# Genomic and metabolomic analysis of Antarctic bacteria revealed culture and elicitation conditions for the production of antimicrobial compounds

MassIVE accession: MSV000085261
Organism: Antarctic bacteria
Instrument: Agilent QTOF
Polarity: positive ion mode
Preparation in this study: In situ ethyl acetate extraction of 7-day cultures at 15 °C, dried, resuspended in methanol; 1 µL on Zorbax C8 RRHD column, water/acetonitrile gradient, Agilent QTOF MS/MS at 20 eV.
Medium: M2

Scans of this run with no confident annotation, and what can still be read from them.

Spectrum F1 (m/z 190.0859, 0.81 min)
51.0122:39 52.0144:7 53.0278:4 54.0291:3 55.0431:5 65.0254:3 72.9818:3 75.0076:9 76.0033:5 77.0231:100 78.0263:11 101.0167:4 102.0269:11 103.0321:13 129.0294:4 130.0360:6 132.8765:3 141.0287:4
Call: The ion is C11H12NO2+. This scan alone may not settle the call. Much of the strong signal is not assigned to this ion.

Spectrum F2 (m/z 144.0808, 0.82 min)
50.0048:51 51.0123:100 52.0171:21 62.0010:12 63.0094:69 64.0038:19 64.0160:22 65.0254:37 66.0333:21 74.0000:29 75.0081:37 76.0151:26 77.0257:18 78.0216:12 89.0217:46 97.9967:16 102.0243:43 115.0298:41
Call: The ion is C10H10N+. This scan alone may not settle the call. Much of the strong signal is not assigned to this ion.

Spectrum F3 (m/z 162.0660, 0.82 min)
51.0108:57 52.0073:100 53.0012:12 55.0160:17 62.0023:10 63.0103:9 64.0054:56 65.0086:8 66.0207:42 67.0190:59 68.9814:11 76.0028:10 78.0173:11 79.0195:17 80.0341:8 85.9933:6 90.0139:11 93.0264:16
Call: Ion formula probably C8H8N3O+. This scan alone may not settle the call.
Peak formulas, by exact mass: 67.0190 C4H3O+ loss of C4H5N3; 62.0023 C4N+ loss of C4H8N2O; 53.0012 C3HO+ loss of C5H7N3

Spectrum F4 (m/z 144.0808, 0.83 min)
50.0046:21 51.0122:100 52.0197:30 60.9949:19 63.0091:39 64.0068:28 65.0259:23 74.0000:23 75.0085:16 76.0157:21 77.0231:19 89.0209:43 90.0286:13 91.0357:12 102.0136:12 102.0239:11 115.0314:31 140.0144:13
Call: The ion is C10H10N+. This scan alone may not settle the call. Much of the strong signal is not assigned to this ion.

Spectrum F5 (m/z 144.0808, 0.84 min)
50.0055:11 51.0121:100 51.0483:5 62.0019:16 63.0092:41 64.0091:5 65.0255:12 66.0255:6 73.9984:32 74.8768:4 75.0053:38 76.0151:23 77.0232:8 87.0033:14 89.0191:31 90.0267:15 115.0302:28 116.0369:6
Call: Ion formula probably C10H10N+. This scan alone may not settle the call. Much of the strong signal is not assigned to this ion.

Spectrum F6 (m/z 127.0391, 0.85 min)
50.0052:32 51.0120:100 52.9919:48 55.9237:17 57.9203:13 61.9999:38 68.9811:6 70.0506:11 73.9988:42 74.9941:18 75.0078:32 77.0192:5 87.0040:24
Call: Ion formula probably C6H7O3+. Much of the strong signal is not assigned to this ion.

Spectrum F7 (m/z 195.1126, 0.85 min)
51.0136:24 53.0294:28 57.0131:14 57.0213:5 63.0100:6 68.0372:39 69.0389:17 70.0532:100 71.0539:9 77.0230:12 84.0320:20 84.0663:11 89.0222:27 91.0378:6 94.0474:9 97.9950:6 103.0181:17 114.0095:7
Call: Ion formula probably C10H15N2O2+.

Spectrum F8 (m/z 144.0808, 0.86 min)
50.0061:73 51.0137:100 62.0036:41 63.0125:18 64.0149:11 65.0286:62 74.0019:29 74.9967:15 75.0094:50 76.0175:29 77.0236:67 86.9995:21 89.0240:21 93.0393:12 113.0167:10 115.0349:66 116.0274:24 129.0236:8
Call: The ion is C10H10N+. This scan alone may not settle the call. Much of the strong signal is not assigned to this ion.

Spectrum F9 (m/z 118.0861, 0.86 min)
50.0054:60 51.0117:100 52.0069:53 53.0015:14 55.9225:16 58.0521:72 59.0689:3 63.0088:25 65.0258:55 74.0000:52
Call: Ion formula probably C5H12NO2+. Much of the strong signal is not assigned to this ion.

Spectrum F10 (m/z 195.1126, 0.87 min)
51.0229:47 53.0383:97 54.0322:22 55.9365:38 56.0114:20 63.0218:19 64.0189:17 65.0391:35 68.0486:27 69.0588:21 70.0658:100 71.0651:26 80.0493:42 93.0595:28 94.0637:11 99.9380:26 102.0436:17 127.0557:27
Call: Ion formula probably C10H15N2O2+.
Peak formulas, by exact mass: 80.0493 C5H6N+ loss of C5H9NO2; 70.0658 C4H8N+ loss of C6H7NO2; 68.0486 C4H6N+ loss of C6H9NO2; 65.0391 C5H5+ loss of C5H10N2O2; 64.0189 C4H2N+ loss of C6H13NO2; 63.0218 C5H3+ loss of C5H12N2O2; 56.0114 C2H2NO+ loss of C8H13NO; 54.0322 C3H4N+ loss of C7H11NO2; 53.0383 C4H5+ loss of C6H10N2O2; 51.0229 C4H3+ loss of C6H12N2O2

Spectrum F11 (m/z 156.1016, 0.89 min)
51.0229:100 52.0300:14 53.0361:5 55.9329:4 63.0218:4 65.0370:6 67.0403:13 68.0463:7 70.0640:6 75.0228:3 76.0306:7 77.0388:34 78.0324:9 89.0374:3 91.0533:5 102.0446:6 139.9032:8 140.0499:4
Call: C8H14NO2+; most likely C8H13NO2 as [M+H]+. No structure assigned.
Peak formulas, by exact mass: 91.0533 C7H7+ loss of CH7NO2; 78.0324 C5H4N+ loss of C3H10O2; 77.0388 C6H5+ loss of C2H9NO2; 70.0640 C4H8N+ loss of C4H6O2; 65.0370 C5H5+ loss of C3H9NO2; 51.0229 C4H3+ loss of C4H11NO2

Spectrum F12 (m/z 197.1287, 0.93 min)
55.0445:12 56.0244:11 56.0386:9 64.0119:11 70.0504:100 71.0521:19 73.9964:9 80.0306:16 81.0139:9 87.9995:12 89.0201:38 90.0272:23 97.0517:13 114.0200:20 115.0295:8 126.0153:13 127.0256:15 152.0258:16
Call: Ion formula probably C10H17N2O2+. This scan alone may not settle the call. Much of the strong signal is not assigned to this ion.

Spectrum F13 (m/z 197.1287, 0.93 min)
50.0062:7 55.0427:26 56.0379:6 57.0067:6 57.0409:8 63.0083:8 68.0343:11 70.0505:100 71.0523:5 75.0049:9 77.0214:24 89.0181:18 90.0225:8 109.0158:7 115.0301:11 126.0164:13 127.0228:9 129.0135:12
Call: Ion formula probably C10H17N2O2+. This scan alone may not settle the call. Much of the strong signal is not assigned to this ion.

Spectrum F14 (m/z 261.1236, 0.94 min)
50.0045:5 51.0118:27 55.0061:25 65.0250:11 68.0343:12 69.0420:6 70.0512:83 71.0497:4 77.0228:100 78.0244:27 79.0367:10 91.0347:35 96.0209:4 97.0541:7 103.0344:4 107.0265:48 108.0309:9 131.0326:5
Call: Likely cyclo(tyrosyl-prolyl), O=C1NC(Cc2ccc(O)cc2)C(=O)N2CCCC12 or a close isomer (C14H16N2O3, [M+H]+). Class: Carboxylic acids and derivatives. This scan alone may not settle the call.
Peak formulas, by exact mass: 77.0228 C2H5O3+ loss of C12H12N2
Structure candidates for C14H16N2O3 [M+H]+, most likely first: cyclo(tyrosyl-prolyl), O=C1NC(Cc2ccc(O)cc2)C(=O)N2CCCC12 (85%); something else (15%)

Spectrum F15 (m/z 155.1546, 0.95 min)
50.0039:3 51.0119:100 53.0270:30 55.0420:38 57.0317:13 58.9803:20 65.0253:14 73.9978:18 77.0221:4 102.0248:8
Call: Ion formula probably C9H19N2+. This scan alone may not settle the call. Much of the strong signal is not assigned to this ion.

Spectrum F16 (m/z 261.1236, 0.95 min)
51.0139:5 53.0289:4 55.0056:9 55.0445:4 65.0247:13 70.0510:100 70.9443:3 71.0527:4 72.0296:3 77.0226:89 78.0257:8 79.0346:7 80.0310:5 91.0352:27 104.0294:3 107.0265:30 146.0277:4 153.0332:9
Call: [M+H]+ of C14H16N2O3; a weak lead is cyclo(tyrosyl-prolyl), O=C1NC(Cc2ccc(O)cc2)C(=O)N2CCCC12 or something close to it. Class: Carboxylic acids and derivatives. This scan alone may not settle the call.
Peak formulas, by exact mass: 77.0226 C2H5O3+ loss of C12H12N2; 65.0247 CH5O3+ loss of C13H12N2
Structure candidates for C14H16N2O3 [M+H]+, most likely first: cyclo(tyrosyl-prolyl), O=C1NC(Cc2ccc(O)cc2)C(=O)N2CCCC12 (66%); something else (34%)

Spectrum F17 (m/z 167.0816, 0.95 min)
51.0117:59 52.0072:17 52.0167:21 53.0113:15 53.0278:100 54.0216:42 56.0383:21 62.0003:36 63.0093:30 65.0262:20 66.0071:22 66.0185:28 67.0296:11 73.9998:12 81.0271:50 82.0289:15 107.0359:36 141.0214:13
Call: By mass alone: 67.0296 C3H3N2+. No formula scored well. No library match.

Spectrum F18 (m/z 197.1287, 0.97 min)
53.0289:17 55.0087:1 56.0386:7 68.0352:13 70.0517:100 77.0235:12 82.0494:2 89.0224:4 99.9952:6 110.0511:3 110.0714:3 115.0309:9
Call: Ion formula probably C10H17N2O2+. Class: Carboxylic acids and derivatives. This scan alone may not settle the call.
Structure candidates for C10H16N2O2 [M+H]+, most likely first: 2-(pyrrolidine-1-carbonyl)pyrrolidine-1-carbaldehyde, O=CN1CCCC1C(=O)N1CCCC1 (13%); something else (87%)

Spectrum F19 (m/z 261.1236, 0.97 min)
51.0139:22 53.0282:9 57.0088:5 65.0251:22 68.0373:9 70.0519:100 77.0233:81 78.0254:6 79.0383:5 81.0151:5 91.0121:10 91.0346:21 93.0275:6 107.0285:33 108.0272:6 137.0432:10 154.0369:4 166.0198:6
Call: [M+H]+ of C14H16N2O3; a weak lead is cyclo(tyrosyl-prolyl), O=C1NC(Cc2ccc(O)cc2)C(=O)N2CCCC12 or something close to it. Class: Carboxylic acids and derivatives. This scan alone may not settle the call.
Peak formulas, by exact mass: 79.0383 C2H7O3+ loss of C12H10N2; 77.0233 C2H5O3+ loss of C12H12N2
Structure candidates for C14H16N2O3 [M+H]+, most likely first: cyclo(tyrosyl-prolyl), O=C1NC(Cc2ccc(O)cc2)C(=O)N2CCCC12 (66%); something else (34%)

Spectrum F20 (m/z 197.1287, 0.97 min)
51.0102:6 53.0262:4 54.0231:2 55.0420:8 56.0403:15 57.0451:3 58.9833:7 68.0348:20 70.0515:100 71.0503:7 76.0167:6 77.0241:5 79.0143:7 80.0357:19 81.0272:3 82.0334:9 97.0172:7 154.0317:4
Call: Ion formula probably C10H17N2O2+. Class: Carboxylic acids and derivatives. This scan alone may not settle the call.
Peak formulas, by exact mass: 71.0503 C4H7O+ loss of C6H10N2O
Structure candidates for C10H16N2O2 [M+H]+, most likely first: 2-(pyrrolidine-1-carbonyl)pyrrolidine-1-carbaldehyde, O=CN1CCCC1C(=O)N1CCCC1 (12%); something else (88%)

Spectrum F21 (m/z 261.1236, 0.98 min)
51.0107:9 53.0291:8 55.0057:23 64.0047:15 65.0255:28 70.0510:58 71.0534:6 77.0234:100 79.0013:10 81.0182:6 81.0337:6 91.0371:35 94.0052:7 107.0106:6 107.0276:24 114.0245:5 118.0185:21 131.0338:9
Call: C14H17N2O3+; most likely C14H16N2O3 as [M+H]+. No structure assigned. This scan alone may not settle the call.
Peak formulas, by exact mass: 91.0371 C3H7O3+ loss of C11H10N2; 81.0337 C5H5O+ loss of C9H12N2O2; 77.0234 C2H5O3+ loss of C12H12N2

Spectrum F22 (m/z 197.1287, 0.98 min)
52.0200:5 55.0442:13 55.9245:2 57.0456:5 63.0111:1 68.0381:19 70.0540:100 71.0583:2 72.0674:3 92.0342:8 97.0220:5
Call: Ion formula probably C10H17N2O2+. Class: Carboxylic acids and derivatives. This scan alone may not settle the call.
Peak formulas, by exact mass: 57.0456 C2H5N2+ loss of C8H12O2
Structure candidates for C10H16N2O2 [M+H]+, most likely first: 2-(pyrrolidine-1-carbonyl)pyrrolidine-1-carbaldehyde, O=CN1CCCC1C(=O)N1CCCC1 (12%); something else (88%)

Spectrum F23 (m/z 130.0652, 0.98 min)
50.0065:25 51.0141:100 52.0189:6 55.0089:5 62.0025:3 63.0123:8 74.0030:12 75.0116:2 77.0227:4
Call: Ion formula probably C9H8N+. Much of the strong signal is not assigned to this ion.

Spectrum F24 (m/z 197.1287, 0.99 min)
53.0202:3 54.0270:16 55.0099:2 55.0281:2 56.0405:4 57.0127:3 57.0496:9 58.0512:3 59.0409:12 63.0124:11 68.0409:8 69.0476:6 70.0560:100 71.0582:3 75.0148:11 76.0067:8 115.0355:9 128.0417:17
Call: Ion formula probably C10H17N2O2+. This scan alone may not settle the call. Much of the strong signal is not assigned to this ion.

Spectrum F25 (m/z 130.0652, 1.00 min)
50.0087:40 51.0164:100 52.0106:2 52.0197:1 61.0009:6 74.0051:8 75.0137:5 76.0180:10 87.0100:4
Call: Ion formula probably C9H8N+. Much of the strong signal is not assigned to this ion.
